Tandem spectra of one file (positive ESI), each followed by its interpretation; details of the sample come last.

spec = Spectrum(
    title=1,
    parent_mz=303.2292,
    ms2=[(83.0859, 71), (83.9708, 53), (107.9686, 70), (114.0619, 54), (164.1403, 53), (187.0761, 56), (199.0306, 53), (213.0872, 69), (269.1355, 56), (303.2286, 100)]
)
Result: The ion is C18H32NaO2+. This ion alone may not settle the call. Much of the strong signal is not assigned to this ion. Retention 7.7 min.

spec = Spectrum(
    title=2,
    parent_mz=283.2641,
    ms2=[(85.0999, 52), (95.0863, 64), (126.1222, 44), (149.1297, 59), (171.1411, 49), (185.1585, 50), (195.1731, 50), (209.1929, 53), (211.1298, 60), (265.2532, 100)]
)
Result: Tentatively the lipid FA 18:1 (C18H34O2, [M+H]+). Retention 7.9 min.

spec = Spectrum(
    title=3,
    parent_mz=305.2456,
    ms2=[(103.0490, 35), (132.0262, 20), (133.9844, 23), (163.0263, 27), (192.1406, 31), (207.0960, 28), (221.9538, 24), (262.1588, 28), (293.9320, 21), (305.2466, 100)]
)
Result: The ion is C18H34NaO2+. This ion alone may not settle the call. Retention 7.9 min.

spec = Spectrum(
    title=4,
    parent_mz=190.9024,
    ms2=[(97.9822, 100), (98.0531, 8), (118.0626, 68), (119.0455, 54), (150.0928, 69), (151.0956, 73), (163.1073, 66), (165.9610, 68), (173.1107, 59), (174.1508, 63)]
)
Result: No annotation. Retention 9.4 min.

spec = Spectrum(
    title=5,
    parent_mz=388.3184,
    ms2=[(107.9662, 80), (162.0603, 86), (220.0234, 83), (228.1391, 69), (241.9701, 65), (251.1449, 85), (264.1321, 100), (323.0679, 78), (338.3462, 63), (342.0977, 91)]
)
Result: Unassigned. Retention 9.4 min.

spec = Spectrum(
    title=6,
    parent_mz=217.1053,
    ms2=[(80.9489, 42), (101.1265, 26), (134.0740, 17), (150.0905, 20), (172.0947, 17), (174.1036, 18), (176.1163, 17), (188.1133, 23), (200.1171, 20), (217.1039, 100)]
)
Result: Reads as inorganic or metal-containing ion. This scan alone may not settle the call. Retention 9.8 min.

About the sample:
Species: Homo sapiens
Acquired on: maXis
Preparation in this study: Skin swabs extracted; C18 reversed-phase LC-MS/MS, positive mode, maXis qTOF.
Method: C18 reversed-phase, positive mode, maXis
Material: skin swab
Title: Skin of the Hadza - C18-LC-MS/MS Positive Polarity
